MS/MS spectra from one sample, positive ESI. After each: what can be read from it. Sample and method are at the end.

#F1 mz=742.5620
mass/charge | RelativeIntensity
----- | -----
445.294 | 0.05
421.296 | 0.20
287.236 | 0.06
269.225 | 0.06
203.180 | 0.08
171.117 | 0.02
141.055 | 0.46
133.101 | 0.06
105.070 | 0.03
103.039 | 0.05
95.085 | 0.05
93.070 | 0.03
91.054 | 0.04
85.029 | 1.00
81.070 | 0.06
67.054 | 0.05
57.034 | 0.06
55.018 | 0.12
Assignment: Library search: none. Candidate ion formulas, none certain: C45H76NO7+ (100% of fragment height). Assuming C45H76NO7+: fragment formulas: 445.294 C27H41O5+, 421.296 C25H41O5+, 287.236 C20H31O+, 269.225 C20H29+, 203.180 C15H23+, 141.055 C7H9O3+, 133.101 C10H13+, 103.039 C4H7O3+, 95.085 C7H11+, 85.029 C4H5O2+, 81.070 C6H9+, 67.054 C5H7+, 57.034 C3H5O+, 55.018 C3H3O+. Observed at 426 s.

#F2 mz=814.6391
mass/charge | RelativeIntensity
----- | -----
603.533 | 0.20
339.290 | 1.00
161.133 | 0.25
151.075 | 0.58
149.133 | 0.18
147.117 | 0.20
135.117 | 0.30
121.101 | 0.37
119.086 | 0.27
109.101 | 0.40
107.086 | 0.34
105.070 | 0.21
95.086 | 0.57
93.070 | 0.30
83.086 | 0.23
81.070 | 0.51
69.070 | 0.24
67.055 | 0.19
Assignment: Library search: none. No confident formula. Fragments with one fitting formula: 161.133 C12H17+, 149.133 C11H17+, 147.117 C11H15+, 135.117 C10H15+, 121.101 C9H13+, 119.086 C9H11+, 109.101 C8H13+, 107.086 C8H11+, 105.070 C8H9+, 95.086 C7H11+, 93.070 C7H9+, 83.086 C6H11+, 81.070 C6H9+, 69.070 C5H9+, 67.055 C5H7+. Observed at 428 s.

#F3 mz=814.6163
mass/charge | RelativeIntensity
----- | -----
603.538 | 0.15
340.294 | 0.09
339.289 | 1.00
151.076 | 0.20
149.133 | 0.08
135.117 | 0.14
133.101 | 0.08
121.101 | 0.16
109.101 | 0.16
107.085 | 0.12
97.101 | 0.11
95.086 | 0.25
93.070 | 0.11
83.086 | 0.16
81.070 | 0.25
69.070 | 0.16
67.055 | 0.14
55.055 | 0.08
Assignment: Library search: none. No confident formula. Fragments with one fitting formula: 149.133 C11H17+, 135.117 C10H15+, 133.101 C10H13+, 121.101 C9H13+, 109.101 C8H13+, 107.085 C8H11+, 97.101 C7H13+, 95.086 C7H11+, 93.070 C7H9+, 83.086 C6H11+, 81.070 C6H9+, 69.070 C5H9+, 67.055 C5H7+, 55.055 C4H7+. Observed at 429 s.

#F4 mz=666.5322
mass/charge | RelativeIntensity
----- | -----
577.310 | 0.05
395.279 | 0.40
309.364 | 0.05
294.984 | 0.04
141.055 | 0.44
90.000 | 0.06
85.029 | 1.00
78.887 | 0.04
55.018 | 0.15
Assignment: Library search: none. No confident formula. Fragments with one fitting formula: 141.055 C7H9O3+, 85.029 C4H5O2+, 55.018 C3H3O+. Observed at 433 s.

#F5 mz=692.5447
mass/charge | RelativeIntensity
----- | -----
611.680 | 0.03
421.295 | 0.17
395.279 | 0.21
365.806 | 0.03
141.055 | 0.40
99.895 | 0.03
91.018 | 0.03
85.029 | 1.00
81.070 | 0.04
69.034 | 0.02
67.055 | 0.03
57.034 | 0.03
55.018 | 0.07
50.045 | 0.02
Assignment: Tentative composition C41H74NO7+. Observed at 437 s.
Peak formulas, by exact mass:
- m/z 55.018 C3H3O+
- m/z 81.070 C6H9+
- m/z 85.029 C4H5O2+
- m/z 141.055 C7H9O3+
- m/z 395.279 C23H39O5+
- m/z 421.295 C25H41O5+

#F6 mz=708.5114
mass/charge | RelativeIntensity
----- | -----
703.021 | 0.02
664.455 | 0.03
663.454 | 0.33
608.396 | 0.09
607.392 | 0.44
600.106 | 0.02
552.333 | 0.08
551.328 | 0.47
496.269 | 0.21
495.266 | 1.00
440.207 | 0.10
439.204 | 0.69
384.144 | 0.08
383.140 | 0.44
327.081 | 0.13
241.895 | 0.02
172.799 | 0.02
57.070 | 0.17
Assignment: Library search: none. No confident formula. Mass differences fit C2H7N to 663.454. Fragments with one fitting formula: 57.070 C4H9+. Observed at 450 s.

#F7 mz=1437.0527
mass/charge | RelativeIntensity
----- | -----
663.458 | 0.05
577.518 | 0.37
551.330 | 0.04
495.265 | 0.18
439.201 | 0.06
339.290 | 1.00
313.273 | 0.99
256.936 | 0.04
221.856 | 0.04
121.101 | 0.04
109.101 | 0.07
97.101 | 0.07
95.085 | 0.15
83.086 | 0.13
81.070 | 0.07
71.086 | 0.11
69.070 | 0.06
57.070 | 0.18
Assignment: Tentatively the lipid CL 69:2 (C78H148O17P2, [M+NH4]+). Observed at 450 s.
Peak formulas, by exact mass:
- m/z 57.070 C4H9+
- m/z 69.070 C5H9+
- m/z 71.086 C5H11+
- m/z 81.070 C6H9+
- m/z 83.086 C6H11+
- m/z 95.085 C7H11+
- m/z 97.101 C7H13+
- m/z 109.101 C8H13+
- m/z 121.101 C9H13+
- m/z 313.273 C19H37O3+
- m/z 339.290 C21H39O3+

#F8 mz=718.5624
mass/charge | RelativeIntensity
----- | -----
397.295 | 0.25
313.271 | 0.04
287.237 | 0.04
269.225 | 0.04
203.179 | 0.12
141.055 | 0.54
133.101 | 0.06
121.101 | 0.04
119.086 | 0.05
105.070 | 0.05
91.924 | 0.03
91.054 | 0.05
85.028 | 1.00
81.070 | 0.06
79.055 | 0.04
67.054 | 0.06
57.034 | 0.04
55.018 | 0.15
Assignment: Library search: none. No confident formula. Fragments with one fitting formula: 133.101 C10H13+, 91.054 C7H7+, 85.028 C4H5O2+, 81.070 C6H9+, 67.054 C5H7+, 55.018 C3H3O+. Observed at 456 s.

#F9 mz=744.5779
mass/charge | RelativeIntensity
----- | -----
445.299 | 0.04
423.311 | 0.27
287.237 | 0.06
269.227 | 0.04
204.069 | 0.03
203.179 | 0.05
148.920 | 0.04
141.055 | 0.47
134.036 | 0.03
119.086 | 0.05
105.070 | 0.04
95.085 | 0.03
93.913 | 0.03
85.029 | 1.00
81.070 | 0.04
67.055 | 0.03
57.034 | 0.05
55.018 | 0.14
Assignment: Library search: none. No confident formula. Fragments with one fitting formula: 85.029 C4H5O2+, 55.018 C3H3O+. Observed at 459 s.

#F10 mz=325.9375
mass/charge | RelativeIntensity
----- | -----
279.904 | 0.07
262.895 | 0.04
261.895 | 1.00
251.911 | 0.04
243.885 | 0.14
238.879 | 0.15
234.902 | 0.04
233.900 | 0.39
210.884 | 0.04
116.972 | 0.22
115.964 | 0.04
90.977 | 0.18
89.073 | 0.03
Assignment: Likely inorganic or metal-containing ion. Observed at 462 s.

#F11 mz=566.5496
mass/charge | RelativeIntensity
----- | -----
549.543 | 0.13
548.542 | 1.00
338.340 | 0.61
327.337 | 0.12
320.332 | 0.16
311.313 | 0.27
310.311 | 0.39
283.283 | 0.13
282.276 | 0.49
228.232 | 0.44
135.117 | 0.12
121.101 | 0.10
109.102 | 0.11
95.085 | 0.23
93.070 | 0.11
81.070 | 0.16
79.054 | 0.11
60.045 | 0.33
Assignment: Ion C36H72NO3+, likely [M+H]+ of C36H71NO3; structure open. Class: Sphingolipids. Observed at 472 s.
Peak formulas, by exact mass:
- m/z 60.045 C2H6NO+
- m/z 79.054 C6H7+
- m/z 81.070 C6H9+
- m/z 93.070 C7H9+
- m/z 95.085 C7H11+
- m/z 109.102 C8H13+
- m/z 121.101 C9H13+
- m/z 135.117 C10H15+
- m/z 228.232 C14H30NO+
- m/z 310.311 C20H40NO+
- m/z 320.332 C22H42N+
- m/z 338.340 C22H44NO+
- m/z 548.542 C36H70NO2+ (H2O lost)

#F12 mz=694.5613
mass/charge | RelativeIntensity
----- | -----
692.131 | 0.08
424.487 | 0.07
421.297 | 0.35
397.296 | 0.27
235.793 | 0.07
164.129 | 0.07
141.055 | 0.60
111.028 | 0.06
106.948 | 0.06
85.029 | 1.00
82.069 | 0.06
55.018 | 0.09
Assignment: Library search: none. No confident formula. Fragments with one fitting formula: 164.129 C7H18NO3+, 141.055 C7H9O3+, 85.029 C4H5O2+, 55.018 C3H3O+. Observed at 479 s.

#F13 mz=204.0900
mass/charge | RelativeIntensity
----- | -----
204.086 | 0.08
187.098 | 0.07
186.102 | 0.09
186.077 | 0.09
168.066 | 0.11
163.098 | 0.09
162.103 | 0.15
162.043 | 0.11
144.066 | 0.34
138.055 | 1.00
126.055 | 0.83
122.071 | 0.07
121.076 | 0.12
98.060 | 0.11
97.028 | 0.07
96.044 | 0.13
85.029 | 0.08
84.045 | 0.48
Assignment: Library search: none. No confident formula. Mass differences fit C3H6 to 162.043. Fragments with one fitting formula: 84.045 C4H6NO+. Observed at 490 s.

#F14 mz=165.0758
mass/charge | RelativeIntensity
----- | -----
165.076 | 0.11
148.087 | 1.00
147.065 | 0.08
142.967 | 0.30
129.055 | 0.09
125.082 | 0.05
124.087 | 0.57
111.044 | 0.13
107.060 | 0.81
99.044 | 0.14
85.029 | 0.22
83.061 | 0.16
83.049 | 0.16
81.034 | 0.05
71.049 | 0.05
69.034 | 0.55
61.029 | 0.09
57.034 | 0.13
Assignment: Ion C6H13O5+, likely [M+H]+ of C6H12O5; structure open. Much of the strong signal is not assigned to this ion. Observed at 496 s.

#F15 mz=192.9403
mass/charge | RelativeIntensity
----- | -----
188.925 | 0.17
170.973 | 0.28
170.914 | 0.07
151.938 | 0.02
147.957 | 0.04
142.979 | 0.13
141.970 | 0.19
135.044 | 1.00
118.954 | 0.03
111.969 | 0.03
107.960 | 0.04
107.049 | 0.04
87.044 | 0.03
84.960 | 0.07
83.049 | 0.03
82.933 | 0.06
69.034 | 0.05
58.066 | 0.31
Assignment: Likely inorganic or metal-containing ion. Observed at 516 s.

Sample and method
Source given for the study: environmental samples
Acquired on: Q Exactive
Preparation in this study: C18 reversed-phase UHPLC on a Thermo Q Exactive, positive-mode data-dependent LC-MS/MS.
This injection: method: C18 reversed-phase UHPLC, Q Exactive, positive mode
Title: EMP 500 Metabolomics
